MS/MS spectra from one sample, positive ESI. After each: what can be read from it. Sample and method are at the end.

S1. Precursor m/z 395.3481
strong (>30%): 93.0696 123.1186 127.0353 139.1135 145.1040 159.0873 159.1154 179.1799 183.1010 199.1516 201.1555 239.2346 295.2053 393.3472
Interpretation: Small ions: 139.1135 C9H15O+, 123.1186 C9H15+. It comes off at 527 s.

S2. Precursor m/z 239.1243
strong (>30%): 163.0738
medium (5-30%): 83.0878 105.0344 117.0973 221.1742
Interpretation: C13H19O4+; most likely C13H18O4 as [M+H]+. No structure assigned. A better scan would help confirm this. It comes off at 424 s.
Peaks:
  m/z 105.0344 C7H5O+
  m/z 163.0738 C10H11O2+
Structure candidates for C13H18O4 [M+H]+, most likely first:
  1-(2-hydroxypropoxy)propan-2-yl benzoate, CC(O)COCC(C)OC(=O)c1ccccc1, p=0.14
  1-(1-hydroxypropan-2-yloxy)propan-2-yl benzoate, CC(CO)OCC(C)OC(=O)c1ccccc1, p=0.04
  not listed, p=0.82

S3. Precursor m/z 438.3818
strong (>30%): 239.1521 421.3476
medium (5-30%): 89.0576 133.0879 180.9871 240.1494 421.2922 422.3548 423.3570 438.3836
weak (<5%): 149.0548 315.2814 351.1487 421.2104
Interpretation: Tentative composition C23H52NO6+. A better scan would help confirm this. Much of the strong signal is not assigned to this ion. It comes off at 413 s.

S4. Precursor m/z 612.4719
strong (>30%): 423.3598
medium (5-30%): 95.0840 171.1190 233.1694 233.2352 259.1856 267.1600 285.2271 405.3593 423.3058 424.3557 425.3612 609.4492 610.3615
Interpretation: Tentative composition C39H63O5+. What was isolated is the M+1 isotope of that ion. It comes off at 526 s.

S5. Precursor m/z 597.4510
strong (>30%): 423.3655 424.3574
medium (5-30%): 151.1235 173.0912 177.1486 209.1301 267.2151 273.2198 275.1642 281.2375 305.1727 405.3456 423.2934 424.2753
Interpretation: Small ions: 151.1235 C9H15N2+. It comes off at 513 s.

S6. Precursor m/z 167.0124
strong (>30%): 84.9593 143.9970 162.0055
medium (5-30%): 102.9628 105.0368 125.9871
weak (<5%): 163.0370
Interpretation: Reads as calcium adduct ion (CaC5H7N2O2+). It comes off at 601 s.

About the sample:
Organism or sample type: Homo sapiens
Acquired on: maXis
Study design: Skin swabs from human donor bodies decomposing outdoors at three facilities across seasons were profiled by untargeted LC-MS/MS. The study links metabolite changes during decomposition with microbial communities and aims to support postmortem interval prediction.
Run details: method: reverse phase C18, positive ESI, maXis II; extract: 80% methanol; treatment: decomposition of donor body outdoors; clinical group: deceased; material: skin swab
Project: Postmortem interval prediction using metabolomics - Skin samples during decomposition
